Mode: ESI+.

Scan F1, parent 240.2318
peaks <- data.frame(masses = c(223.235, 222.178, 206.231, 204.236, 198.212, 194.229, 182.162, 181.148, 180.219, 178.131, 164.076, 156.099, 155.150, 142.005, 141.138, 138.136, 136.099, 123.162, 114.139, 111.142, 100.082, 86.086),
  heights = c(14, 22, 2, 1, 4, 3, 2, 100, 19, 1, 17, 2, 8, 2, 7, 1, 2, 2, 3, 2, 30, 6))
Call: Tentative composition C15H30NO+. This scan alone may not settle the call. Much of the strong signal is not assigned to this ion. Elutes at 5128 s.

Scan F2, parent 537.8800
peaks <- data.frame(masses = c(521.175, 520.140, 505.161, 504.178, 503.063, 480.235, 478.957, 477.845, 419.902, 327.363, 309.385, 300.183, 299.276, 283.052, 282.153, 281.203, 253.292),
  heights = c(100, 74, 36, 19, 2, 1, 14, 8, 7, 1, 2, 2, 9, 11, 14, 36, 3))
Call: Likely inorganic or metal-containing ion. This scan alone may not settle the call. Estimated probability 0.78. Elutes at 5131 s.

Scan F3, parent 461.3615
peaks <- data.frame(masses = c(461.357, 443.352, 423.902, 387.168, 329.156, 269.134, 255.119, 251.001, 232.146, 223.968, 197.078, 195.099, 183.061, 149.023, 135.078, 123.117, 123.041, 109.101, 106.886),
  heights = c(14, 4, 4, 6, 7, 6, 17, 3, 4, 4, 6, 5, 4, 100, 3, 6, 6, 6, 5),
  assignment = c("precursor", "C29H47O3+ loss of H2O", NA, NA, NA, NA, NA, NA, NA, NA, NA, NA, NA, "C8H5O3+", NA, "C9H15+", NA, "C8H13+", NA))
Call: Likely formula C29H48O4 ([M+H]+, ion C29H49O4+). This scan alone may not settle the call. Estimated probability 0.90. Elutes at 5151 s.
Possible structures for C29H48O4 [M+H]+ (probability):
19% 1-O-decyl 2-O-undecyl benzene-1,2-dicarboxylate, CCCCCCCCCCCOC(=O)c1ccccc1C(=O)OCCCCCCCCCC
9% 2-henicosoxycarbonylbenzoic acid, CCCCCCCCCCCCCCCCCCCCCOC(=O)c1ccccc1C(=O)O
72% something else

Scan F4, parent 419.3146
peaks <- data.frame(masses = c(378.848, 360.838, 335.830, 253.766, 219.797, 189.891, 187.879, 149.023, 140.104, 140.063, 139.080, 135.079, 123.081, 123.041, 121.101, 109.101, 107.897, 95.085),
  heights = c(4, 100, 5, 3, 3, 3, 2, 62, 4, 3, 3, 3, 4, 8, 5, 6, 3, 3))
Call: Tentative composition C26H43O4+. This scan alone may not settle the call. Much of the strong signal is not assigned to this ion. Elutes at 5154 s.

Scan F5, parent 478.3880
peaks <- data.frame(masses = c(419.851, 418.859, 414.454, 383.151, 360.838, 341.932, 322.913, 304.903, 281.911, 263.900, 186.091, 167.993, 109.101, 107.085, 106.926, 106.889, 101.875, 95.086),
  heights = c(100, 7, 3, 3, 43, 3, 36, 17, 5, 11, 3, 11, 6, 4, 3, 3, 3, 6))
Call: Tentative composition C29H52NO4+. Another ion of the same compound would help confirm this. Much of the strong signal is not assigned to this ion. Elutes at 5160 s.

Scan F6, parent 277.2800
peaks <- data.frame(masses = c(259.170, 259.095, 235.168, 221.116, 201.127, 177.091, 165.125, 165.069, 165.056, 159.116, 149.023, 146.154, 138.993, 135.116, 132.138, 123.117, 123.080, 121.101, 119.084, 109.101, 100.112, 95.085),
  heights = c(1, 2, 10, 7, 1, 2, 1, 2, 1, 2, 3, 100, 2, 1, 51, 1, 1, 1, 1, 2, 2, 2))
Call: No confident match or formula. Elutes at 5170 s.

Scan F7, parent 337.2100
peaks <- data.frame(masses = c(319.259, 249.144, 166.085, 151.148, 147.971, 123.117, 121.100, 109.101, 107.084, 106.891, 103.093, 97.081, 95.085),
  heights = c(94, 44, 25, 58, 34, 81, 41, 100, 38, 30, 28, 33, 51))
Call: By mass alone: 151.148 C11H19+, 123.117 C9H15+, 109.101 C8H13+. Elutes at 5180 s.

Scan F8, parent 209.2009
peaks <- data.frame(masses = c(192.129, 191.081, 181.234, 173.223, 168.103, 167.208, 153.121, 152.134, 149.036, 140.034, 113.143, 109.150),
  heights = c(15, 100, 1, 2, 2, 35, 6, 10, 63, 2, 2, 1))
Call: Ion formula C13H25N2+; adduct and structure open. This scan alone may not settle the call. Much of the strong signal is not assigned to this ion. Elutes at 5188 s.

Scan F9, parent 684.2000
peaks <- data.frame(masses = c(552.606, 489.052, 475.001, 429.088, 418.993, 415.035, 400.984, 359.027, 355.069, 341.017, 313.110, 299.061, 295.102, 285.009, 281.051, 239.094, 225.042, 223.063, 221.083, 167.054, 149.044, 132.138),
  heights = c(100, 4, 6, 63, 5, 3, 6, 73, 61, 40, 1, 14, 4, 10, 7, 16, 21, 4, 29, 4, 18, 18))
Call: Likely siloxane background ion. Estimated probability 0.95. Elutes at 5188 s.

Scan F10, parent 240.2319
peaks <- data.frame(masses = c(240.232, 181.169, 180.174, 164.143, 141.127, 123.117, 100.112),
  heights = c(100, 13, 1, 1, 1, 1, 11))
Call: Tentative composition C15H30NO+. Elutes at 5193 s.

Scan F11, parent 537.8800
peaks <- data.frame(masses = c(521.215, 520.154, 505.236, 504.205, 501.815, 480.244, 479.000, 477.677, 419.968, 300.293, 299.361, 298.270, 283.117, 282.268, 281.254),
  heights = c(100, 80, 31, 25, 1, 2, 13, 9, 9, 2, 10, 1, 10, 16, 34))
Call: Likely inorganic or metal-containing ion. This scan alone may not settle the call. Estimated probability 0.78. Elutes at 5197 s.

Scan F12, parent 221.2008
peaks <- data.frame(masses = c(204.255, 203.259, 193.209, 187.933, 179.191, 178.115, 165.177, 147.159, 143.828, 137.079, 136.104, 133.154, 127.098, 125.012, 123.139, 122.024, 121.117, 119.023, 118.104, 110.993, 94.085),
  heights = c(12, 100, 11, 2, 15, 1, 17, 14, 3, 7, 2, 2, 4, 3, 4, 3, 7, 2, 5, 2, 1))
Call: Mass differences fit C2H2O to 179.191. Elutes at 5206 s.

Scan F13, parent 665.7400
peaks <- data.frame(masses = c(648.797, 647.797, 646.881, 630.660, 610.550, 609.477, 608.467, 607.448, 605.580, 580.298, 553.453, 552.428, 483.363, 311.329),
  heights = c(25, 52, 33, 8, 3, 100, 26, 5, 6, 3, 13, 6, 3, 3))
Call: Likely inorganic or metal-containing ion. This scan alone may not settle the call. Estimated probability 0.78. Elutes at 5212 s.

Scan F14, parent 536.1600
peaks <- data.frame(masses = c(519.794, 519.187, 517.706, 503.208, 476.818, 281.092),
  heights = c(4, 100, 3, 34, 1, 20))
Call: Likely siloxane background ion. This scan alone may not settle the call. Estimated probability 0.93. Elutes at 5217 s.

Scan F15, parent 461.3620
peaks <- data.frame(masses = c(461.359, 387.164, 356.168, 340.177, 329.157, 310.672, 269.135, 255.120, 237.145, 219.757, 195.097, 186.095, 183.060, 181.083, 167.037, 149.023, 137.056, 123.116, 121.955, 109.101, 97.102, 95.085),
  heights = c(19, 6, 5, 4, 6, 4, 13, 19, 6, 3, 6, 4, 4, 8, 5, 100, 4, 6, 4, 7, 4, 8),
  assignment = c("precursor", NA, NA, NA, NA, NA, NA, NA, NA, NA, NA, NA, NA, NA, NA, "C8H5O3+", NA, "C9H15+", NA, "C8H13+", "C7H13+", "C7H11+"))
Call: Tentative composition C29H49O4+. This scan alone may not settle the call. Estimated probability 0.69. Elutes at 5219 s.
Possible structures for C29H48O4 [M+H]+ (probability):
10% 1-O-decyl 2-O-undecyl benzene-1,2-dicarboxylate, CCCCCCCCCCCOC(=O)c1ccccc1C(=O)OCCCCCCCCCC
4% 1-O-decyl 2-O-(9-methyldecyl) benzene-1,2-dicarboxylate, CCCCCCCCCCOC(=O)c1ccccc1C(=O)OCCCCCCCCC(C)C
86% something else

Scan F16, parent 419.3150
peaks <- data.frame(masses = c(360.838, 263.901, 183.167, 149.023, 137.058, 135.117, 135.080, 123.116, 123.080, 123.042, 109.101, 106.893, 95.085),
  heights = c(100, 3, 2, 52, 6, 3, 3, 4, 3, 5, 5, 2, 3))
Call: Likely formula C26H42O4 ([M+H]+, ion C26H43O4+). Much of the strong signal is not assigned to this ion. Elutes at 5220 s.

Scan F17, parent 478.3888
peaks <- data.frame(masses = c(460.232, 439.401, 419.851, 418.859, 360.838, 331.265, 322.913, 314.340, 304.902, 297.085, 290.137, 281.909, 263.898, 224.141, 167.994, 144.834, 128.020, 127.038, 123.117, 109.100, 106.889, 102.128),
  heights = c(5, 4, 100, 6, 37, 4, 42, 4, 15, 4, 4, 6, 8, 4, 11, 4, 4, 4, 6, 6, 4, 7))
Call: Tentative composition C29H52NO4+. This scan alone may not settle the call. Much of the strong signal is not assigned to this ion. Elutes at 5225 s.

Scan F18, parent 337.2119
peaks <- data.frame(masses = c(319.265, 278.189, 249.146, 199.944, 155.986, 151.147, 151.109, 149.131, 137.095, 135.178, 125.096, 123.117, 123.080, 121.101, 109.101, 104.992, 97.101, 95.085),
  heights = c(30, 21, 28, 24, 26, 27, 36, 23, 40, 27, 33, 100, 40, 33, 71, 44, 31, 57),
  assignment = c(NA, NA, "C15H21O3+ loss of C3H8N2O", NA, NA, "C11H19+", NA, "C11H17+", "C9H13O+", NA, "C8H13O+", "C9H15+", "C8H11O+", "C9H13+", "C8H13+", NA, "C7H13+", "C7H11+"))
Call: Tentative composition C18H29N2O4+. This scan alone may not settle the call. Estimated probability 0.70. Elutes at 5254 s.

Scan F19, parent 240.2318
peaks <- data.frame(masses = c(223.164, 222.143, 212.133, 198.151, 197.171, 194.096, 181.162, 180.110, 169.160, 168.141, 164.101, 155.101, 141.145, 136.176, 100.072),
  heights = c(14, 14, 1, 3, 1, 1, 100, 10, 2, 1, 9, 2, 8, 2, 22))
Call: Tentative composition C15H30NO+. Much of the strong signal is not assigned to this ion. Elutes at 5260 s.

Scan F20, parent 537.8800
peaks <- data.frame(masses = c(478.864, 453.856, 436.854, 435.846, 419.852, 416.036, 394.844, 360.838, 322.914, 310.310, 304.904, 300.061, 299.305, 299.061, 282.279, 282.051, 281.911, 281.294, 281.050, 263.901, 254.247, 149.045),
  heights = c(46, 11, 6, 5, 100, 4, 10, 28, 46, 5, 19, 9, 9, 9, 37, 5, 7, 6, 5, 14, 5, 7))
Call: Likely inorganic or metal-containing ion. Estimated probability 0.80. Elutes at 5262 s.

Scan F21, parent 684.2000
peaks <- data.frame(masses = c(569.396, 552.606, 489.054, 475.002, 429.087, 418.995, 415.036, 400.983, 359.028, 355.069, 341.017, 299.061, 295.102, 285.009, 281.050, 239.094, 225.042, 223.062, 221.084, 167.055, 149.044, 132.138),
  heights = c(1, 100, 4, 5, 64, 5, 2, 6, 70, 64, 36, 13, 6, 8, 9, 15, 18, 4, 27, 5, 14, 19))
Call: Likely siloxane background ion. Estimated probability 0.95. Elutes at 5263 s.

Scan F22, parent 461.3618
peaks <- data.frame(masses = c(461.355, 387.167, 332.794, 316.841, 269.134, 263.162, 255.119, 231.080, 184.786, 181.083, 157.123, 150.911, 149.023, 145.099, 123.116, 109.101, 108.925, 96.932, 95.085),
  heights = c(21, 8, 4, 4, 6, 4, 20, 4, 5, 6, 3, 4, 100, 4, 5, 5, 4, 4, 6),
  assignment = c(NA, NA, NA, NA, NA, NA, NA, NA, NA, NA, NA, NA, "C8H5O3+", NA, "C9H15+", "C8H13+", NA, NA, "C7H11+"))
Call: Likely formula C29H48O4 ([M+H]+, ion C29H49O4+). Likely class: Benzene and substituted derivatives. This scan alone may not settle the call. Estimated probability 0.75. Elutes at 5282 s.
Possible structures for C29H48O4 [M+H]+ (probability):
15% 1-O-decyl 2-O-undecyl benzene-1,2-dicarboxylate, CCCCCCCCCCCOC(=O)c1ccccc1C(=O)OCCCCCCCCCC
5% 2-henicosoxycarbonylbenzoic acid, CCCCCCCCCCCCCCCCCCCCCOC(=O)c1ccccc1C(=O)O
80% something else

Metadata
Species: Homo sapiens
MS platform: LTQ Orbitrap Velos
Method: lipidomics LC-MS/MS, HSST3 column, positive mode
Time: 24 h
Material: primary lung fibroblasts
Treatment: icMERS-CoV infection
Project: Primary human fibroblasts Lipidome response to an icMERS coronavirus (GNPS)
